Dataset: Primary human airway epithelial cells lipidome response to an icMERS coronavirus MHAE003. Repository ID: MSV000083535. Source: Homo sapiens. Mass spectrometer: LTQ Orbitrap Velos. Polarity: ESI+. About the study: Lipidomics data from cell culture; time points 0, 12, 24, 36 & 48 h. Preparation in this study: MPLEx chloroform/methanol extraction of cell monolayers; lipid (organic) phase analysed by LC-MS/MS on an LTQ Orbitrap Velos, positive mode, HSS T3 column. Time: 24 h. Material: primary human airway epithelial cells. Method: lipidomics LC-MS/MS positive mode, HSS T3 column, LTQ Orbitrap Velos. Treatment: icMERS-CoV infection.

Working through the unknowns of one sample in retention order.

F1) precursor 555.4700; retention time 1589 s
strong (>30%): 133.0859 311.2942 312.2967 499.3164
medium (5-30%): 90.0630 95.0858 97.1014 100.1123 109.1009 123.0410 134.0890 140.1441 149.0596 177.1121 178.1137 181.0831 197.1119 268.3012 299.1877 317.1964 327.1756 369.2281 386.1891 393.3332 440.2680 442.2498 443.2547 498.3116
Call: By mass alone: 140.1441 C9H18N+, 109.1009 C8H13+, 100.1123 C6H14N+, 97.1014 C7H13+, 95.0858 C7H11+.

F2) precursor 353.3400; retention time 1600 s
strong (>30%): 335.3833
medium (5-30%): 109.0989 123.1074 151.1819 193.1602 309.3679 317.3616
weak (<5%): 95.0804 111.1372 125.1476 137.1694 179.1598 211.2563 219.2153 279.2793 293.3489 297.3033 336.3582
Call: Ion formula C23H45O2+; adduct and structure open. A better scan would help confirm this. Much of the strong signal is not assigned to this ion.

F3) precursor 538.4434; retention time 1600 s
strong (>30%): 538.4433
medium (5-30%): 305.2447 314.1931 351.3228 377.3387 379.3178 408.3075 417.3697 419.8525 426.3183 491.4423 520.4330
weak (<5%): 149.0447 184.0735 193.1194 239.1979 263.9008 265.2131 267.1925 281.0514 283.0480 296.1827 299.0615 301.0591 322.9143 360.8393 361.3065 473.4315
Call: Ion formula probably C30H61NNaO5+. (p = 0.63).
Annotated peaks: 538.4433 precursor; 520.4330 C30H59NNaO4+ loss of H2O; 426.3183 C22H45NNaO5+ loss of C8H16; 417.3697 C26H50NaO2+ loss of C4H11NO3; 408.3075 C22H43NNaO4+ loss of C8H18O; 379.3178 C22H44NaO3+ loss of C8H17NO2; 377.3387 C23H46NaO2+ loss of C7H15NO3; 361.3065 C22H42NaO2+ loss of C8H19NO3; 351.3228 C21H44NaO2+ loss of C9H17NO3; 314.1931 C14H29NNaO5+; 305.2447 C18H34NaO2+; 296.1827 C14H27NNaO4+; 267.1925 C14H28NaO3+; 265.2131 C15H30NaO2+; 239.1979 C13H28NaO2+; 193.1194 C10H18NaO2+; 149.0447 C5H9O5+

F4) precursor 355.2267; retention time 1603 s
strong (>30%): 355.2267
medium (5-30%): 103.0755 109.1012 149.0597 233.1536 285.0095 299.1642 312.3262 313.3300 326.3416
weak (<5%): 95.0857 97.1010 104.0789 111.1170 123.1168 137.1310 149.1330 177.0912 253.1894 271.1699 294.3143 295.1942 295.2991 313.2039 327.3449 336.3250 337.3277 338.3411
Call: Likely formula C23H30O3 ([M+H]+, ion C23H31O3+). (p = 0.81).
Annotated peaks: 355.2267 precursor; 299.1642 C19H23O3+ loss of C4H8; 271.1699 C18H23O2+ loss of C5H8O; 233.1536 C15H21O2+ loss of C8H10O; 177.0912 C11H13O2+ loss of C12H18O; 149.1330 C11H17+; 149.0597 C9H9O2+; 123.1168 C9H15+; 111.1170 C8H15+; 109.1012 C8H13+; 103.0755 C5H11O2+; 97.1010 C7H13+; 95.0857 C7H11+

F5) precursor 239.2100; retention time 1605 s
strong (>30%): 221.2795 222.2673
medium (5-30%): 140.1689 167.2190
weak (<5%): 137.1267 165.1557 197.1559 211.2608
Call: Ion formula C14H27N2O+; adduct and structure open. A better scan would help confirm this. Much of the strong signal is not assigned to this ion.

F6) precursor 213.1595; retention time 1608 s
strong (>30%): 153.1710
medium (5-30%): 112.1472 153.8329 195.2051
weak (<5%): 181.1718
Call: Ion formula C11H21N2O2+; adduct and structure open. A better scan would help confirm this. Much of the strong signal is not assigned to this ion.

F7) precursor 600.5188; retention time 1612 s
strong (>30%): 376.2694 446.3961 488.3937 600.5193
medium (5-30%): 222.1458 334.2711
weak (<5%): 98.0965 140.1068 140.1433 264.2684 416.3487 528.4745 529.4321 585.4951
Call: Formula candidates: C35H70NO6+ (100% of fragment height). Under C35H70NO6+: fragments: 488.3937 C27H54NO6+, 376.2694 C19H38NO6+.

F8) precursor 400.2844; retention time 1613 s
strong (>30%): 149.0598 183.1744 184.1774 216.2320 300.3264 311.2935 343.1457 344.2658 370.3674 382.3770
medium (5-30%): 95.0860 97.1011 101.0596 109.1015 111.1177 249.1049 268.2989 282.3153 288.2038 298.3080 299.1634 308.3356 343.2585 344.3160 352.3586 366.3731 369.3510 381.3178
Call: By mass alone: 111.1177 C8H15+, 109.1015 C8H13+, 97.1011 C7H13+, 95.0860 C7H11+.

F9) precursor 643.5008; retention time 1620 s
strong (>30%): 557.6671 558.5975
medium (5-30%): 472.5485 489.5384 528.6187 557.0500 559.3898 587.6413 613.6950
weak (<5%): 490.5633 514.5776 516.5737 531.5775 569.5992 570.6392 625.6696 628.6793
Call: Likely inorganic or metal-containing ion. A better scan would help confirm this. (p = 0.78)

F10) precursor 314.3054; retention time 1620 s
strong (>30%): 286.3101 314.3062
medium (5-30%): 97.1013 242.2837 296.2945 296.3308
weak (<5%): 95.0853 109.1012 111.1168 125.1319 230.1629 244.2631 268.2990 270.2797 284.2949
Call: [M+H]+ of C19H39NO2; a weak lead is Heptadecanoyl Ethanolamide, CCCCCCCCCCCCCCCCC(=O)NCCO or something close to it. (p = 0.60).
Annotated peaks: 314.3062 precursor; 296.2945 C19H38NO+ loss of H2O; 286.3101 C18H40NO+ loss of CO; 284.2949 C18H38NO+ loss of CH2O; 268.2990 C18H38N+ loss of CH2O2; 242.2837 C16H36N+ loss of C3H4O2; 111.1168 C8H15+; 97.1013 C7H13+; 95.0853 C7H11+

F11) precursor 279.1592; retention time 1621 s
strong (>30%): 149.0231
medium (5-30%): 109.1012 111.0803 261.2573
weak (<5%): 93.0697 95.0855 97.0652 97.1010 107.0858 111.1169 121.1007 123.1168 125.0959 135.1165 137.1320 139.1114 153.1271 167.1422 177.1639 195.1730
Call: Likely formula C16H22O4 ([M+H]+, ion C16H23O4+). Class: Benzene and substituted derivatives. (p = 1.00).
Annotated peaks: 149.0231 C8H5O3+ loss of C8H18O; 123.1168 C9H15+ loss of C7H8O4; 111.0803 C7H11O+ loss of C9H12O3; 109.1012 C8H13+ loss of C8H10O4; 97.1010 C7H13+ loss of C9H10O4; 95.0855 C7H11+ loss of C9H12O4
Ranked candidates for C16H22O4 [M+H]+: Dibutyl phthalate, CCCCOC(=O)c1ccccc1C(=O)OCCCC: 17%; Diisobutyl phthalate, CC(C)COC(=O)c1ccccc1C(=O)OCC(C)C: 12%; Octyl hydrogen phthalate, CCCCCCCCOC(=O)c1ccccc1C(=O)O: 9%; MEHP, CCCCC(CC)COC(=O)c1ccccc1C(=O)O: 6%; not listed: 56%

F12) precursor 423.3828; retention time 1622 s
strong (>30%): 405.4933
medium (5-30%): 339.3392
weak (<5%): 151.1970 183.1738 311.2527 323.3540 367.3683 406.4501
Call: Ion formula C27H51O3+; adduct and structure open. A better scan would help confirm this. Much of the strong signal is not assigned to this ion.

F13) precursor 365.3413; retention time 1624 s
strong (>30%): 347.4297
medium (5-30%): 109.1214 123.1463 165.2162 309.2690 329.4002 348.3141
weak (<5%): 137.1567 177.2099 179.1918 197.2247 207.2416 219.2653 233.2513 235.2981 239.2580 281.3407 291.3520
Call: Ion formula C24H45O2+; adduct and structure open. A better scan would help confirm this. Much of the strong signal is not assigned to this ion.

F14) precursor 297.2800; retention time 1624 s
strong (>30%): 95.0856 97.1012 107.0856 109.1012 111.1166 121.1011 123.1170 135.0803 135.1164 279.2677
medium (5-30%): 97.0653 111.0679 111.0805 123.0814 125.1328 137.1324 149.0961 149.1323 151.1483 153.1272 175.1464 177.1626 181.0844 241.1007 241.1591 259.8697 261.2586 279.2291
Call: Likely formula C19H36O2 ([M+H]+, ion C19H37O2+). (p = 0.84).
Annotated peaks: 279.2677 C19H35O+ loss of H2O; 261.2586 C19H33+ loss of 2 H2O; 153.1272 C10H17O+ loss of C9H20O; 151.1483 C11H19+ loss of C8H18O2; 149.1323 C11H17+ loss of C8H20O2; 137.1324 C10H17+ loss of C9H20O2; 135.1164 C10H15+ loss of C9H22O2; 125.1328 C9H17+ loss of C10H20O2; 123.1170 C9H15+ loss of C10H22O2; 123.0814 C8H11O+ loss of C11H26O; 121.1011 C9H13+ loss of C10H24O2; 111.1166 C8H15+ loss of C11H22O2; 111.0805 C7H11O+ loss of C12H26O; 109.1012 C8H13+ loss of C11H24O2; 107.0856 C8H11+ loss of C11H26O2; 97.1012 C7H13+; 97.0653 C6H9O+; 95.0856 C7H11+

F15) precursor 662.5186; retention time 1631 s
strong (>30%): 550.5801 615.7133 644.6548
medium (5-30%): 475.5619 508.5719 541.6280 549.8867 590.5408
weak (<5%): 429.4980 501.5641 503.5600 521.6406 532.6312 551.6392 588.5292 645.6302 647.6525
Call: Likely inorganic or metal-containing ion. (p = 0.80)

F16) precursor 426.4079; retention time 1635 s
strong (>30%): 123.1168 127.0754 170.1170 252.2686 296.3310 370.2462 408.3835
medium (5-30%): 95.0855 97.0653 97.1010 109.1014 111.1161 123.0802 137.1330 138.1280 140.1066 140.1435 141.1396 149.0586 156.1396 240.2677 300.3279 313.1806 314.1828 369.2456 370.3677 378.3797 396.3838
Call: By mass alone: 141.1396 C8H17N2+, 140.1435 C9H18N+, 138.1280 C9H16N+, 137.1330 C10H17+, 123.1168 C9H15+, 111.1161 C8H15+, 109.1014 C8H13+, 97.1010 C7H13+, 97.0653 C6H9O+, 95.0855 C7H11+.

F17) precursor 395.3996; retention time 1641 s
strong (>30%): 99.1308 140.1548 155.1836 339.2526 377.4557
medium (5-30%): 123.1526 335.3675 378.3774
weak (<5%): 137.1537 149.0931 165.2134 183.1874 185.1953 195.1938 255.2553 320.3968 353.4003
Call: Ion formula probably C25H51N2O+. A better scan would help confirm this. Much of the strong signal is not assigned to this ion.

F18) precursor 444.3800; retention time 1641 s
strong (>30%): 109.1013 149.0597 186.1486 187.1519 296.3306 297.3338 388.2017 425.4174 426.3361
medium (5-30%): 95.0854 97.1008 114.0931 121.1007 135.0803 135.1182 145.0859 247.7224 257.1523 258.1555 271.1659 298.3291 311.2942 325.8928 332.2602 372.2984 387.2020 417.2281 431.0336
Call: By mass alone: 121.1007 C9H13+, 109.1013 C8H13+, 97.1008 C7H13+, 95.0854 C7H11+.

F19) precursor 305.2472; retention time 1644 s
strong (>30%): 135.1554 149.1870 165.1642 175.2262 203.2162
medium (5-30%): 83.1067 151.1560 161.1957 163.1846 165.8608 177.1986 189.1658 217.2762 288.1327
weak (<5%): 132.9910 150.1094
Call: Ion formula C20H33O2+; adduct and structure open. A better scan would help confirm this. Much of the strong signal is not assigned to this ion.
